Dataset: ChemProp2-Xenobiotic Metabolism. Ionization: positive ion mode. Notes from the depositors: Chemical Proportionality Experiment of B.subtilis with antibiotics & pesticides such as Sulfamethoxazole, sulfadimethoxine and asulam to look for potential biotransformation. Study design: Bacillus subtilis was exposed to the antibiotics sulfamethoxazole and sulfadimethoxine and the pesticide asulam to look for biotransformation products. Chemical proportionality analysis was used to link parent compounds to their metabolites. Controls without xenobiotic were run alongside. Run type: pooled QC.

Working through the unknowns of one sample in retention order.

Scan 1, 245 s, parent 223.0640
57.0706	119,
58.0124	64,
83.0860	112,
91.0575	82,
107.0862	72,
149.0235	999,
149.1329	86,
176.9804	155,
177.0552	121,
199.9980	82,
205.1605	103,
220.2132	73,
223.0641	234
Low-mass fragments fit 107.0862 C8H11+, 83.0860 C6H11+, 57.0706 C4H9+. No confident formula. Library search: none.

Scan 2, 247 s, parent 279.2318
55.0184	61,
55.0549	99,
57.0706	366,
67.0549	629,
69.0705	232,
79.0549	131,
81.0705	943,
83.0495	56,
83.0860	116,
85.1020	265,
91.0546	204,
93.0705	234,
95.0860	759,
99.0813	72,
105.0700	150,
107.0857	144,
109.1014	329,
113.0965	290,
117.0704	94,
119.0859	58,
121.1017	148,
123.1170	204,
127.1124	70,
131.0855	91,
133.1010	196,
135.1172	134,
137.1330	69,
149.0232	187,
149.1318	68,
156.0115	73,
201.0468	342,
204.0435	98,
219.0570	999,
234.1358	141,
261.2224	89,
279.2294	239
The ion is C18H31O2+.
Peak assignments: 279.2294 C18H31O2+ precursor | 261.2224 C18H29O+ (H2O lost) | 137.1330 C10H17+ | 135.1172 C10H15+ | 133.1010 C10H13+ | 131.0855 C10H11+ | 127.1124 C8H15O+ | 123.1170 C9H15+ | 121.1017 C9H13+ | 119.0859 C9H11+ | 117.0704 C9H9+ | 113.0965 C7H13O+ | 109.1014 C8H13+ | 107.0857 C8H11+ | 105.0700 C8H9+ | 99.0813 C6H11O+ | 95.0860 C7H11+ | 93.0705 C7H9+ | 91.0546 C7H7+ | 85.1020 C6H13+ | 83.0860 C6H11+ | 83.0495 C5H7O+ | 81.0705 C6H9+ | 79.0549 C6H7+ | 69.0705 C5H9+ | 67.0549 C5H7+ | 57.0706 C4H9+ | 55.0549 C4H7+ | 55.0184 C3H3O+

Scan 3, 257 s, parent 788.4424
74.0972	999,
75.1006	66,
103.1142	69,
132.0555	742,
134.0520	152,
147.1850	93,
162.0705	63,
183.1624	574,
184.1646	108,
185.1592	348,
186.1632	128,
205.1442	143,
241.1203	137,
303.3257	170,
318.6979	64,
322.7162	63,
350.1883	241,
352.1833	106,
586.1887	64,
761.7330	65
Low-mass fragments fit 132.0555 C7H6N3+, 74.0972 C4H12N+. No confident formula. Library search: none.

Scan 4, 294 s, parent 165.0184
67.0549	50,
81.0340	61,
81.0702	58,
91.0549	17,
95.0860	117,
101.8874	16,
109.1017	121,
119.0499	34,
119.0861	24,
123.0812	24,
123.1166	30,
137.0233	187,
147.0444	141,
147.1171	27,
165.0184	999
Neutral losses: CO to 137.0233. No confident formula. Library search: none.

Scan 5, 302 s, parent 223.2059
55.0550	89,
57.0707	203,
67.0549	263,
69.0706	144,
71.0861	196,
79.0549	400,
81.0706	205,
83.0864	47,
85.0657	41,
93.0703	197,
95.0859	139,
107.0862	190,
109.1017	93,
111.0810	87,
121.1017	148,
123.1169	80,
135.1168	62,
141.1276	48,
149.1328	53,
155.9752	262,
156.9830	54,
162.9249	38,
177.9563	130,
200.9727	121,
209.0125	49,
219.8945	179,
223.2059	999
Likely formula C15H26O ([M+H]+, ion C15H27O+).
Peak assignments: 223.2059 C15H27O+ precursor | 149.1328 C11H17+ (C4H10O lost) | 141.1276 C9H17O+ (C6H10 lost) | 135.1168 C10H15+ (C5H12O lost) | 123.1169 C9H15+ | 121.1017 C9H13+ | 111.0810 C7H11O+ | 109.1017 C8H13+ | 107.0862 C8H11+ | 95.0859 C7H11+ | 93.0703 C7H9+ | 85.0657 C5H9O+ | 83.0864 C6H11+ | 81.0706 C6H9+ | 79.0549 C6H7+ | 71.0861 C5H11+ | 69.0706 C5H9+ | 67.0549 C5H7+ | 57.0707 C4H9+ | 55.0550 C4H7+
Ranked candidates for C15H26O [M+H]+: nerolidol, C=CC(C)(O)CCC=C(C)CCC=C(C)C 0.11 | Bisabolol, CC(C)=CCCC(C)(O)C1CC=C(C)CC1 0.09 | not listed 0.80

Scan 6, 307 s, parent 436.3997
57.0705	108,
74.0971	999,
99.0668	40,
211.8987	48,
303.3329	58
Low-mass fragments fit 74.0971 C4H12N+, 57.0705 C4H9+. No confident formula. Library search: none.

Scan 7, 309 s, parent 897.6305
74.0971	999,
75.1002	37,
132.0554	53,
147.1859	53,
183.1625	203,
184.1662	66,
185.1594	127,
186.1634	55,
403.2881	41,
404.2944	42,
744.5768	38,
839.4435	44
Low-mass fragments fit 132.0554 C7H6N3+, 74.0971 C4H12N+. No confident formula. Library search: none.

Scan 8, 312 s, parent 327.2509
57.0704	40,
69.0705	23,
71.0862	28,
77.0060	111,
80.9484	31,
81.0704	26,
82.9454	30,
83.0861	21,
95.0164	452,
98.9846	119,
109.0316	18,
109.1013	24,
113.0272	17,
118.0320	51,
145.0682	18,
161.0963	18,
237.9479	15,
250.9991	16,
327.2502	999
Low-mass fragments fit 109.1013 C8H13+, 81.0704 C6H9+, 71.0862 C5H11+, 69.0705 C5H9+, 57.0704 C4H9+. No confident formula. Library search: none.

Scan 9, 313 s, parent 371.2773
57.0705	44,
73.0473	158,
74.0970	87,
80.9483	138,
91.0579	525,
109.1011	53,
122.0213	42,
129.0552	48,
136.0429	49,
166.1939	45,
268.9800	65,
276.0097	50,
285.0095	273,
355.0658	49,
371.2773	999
Low-mass fragments fit 129.0552 C6H9O3+, 109.1011 C8H13+, 74.0970 C4H12N+, 57.0705 C4H9+. No confident formula. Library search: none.

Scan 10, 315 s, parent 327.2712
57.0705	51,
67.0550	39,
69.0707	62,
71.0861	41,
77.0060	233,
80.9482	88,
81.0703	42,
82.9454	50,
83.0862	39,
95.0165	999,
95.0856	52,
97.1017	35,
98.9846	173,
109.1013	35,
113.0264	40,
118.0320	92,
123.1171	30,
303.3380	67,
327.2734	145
Low-mass fragments fit 95.0856 C7H11+, 69.0707 C5H9+, 57.0705 C4H9+. No confident formula. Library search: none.

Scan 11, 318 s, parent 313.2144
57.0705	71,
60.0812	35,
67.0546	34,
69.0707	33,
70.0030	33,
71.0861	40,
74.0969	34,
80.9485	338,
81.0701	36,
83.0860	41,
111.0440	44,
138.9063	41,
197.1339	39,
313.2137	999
Low-mass fragments fit 83.0860 C6H11+, 81.0701 C6H9+, 74.0969 C4H12N+, 71.0861 C5H11+, 69.0707 C5H9+, 67.0546 C5H7+, 60.0812 C3H10N+, 57.0705 C4H9+. No confident formula. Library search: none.

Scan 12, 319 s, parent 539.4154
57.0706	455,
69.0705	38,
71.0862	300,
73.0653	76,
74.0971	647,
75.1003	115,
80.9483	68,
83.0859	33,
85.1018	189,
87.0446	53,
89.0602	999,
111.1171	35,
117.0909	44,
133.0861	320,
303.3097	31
[M+H]+ of C28H58O9; a weak lead is Octaethylene glycol monododecyl ether, CCCCCCCCCCCCOCCOCCOCCOCCOCCOCCOCCOCCO or something close to it. Class: Organooxygen compounds.
Peak assignments: 133.0861 C6H13O3+ | 117.0909 C6H13O2+ | 89.0602 C4H9O2+ | 87.0446 C4H7O2+ | 85.1018 C6H13+ | 73.0653 C4H9O+ | 71.0862 C5H11+ | 57.0706 C4H9+
Ranked candidates for C28H58O9 [M+H]+: Octaethylene glycol monododecyl ether, CCCCCCCCCCCCOCCOCCOCCOCCOCCOCCOCCOCCO 0.57 | CC(C)CC(C)CC(CC(C)C)OCCOCCOCCOCCOCCOCCOCCOCCO 0.06 | not listed 0.37

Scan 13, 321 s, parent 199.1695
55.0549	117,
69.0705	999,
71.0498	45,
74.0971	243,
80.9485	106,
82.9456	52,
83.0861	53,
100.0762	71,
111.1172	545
Likely formula C12H22O2 ([M+H]+, ion C12H23O2+).
Peak assignments: 111.1172 C8H15+ (C4H8O2 lost) | 83.0861 C6H11+ | 71.0498 C4H7O+ | 69.0705 C5H9+ | 55.0549 C4H7+

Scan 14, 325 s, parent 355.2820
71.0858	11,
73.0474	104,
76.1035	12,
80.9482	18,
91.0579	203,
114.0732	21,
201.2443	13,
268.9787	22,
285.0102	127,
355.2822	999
Reads as siloxane background ion.

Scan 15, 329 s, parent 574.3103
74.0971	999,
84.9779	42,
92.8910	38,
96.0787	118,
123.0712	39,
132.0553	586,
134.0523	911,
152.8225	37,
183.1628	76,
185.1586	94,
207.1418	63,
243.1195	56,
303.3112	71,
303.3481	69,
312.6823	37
Low-mass fragments fit 132.0553 C7H6N3+, 74.0971 C4H12N+. No confident formula. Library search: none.

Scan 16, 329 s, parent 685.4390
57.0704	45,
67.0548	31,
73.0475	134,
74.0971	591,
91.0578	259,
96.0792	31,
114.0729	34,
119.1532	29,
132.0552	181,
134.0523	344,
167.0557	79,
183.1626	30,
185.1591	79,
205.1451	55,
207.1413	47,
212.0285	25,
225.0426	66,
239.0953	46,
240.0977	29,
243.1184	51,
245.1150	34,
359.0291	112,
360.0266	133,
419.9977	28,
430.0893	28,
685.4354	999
Low-mass fragments fit 74.0971 C4H12N+, 67.0548 C5H7+, 57.0704 C4H9+. No confident formula. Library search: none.
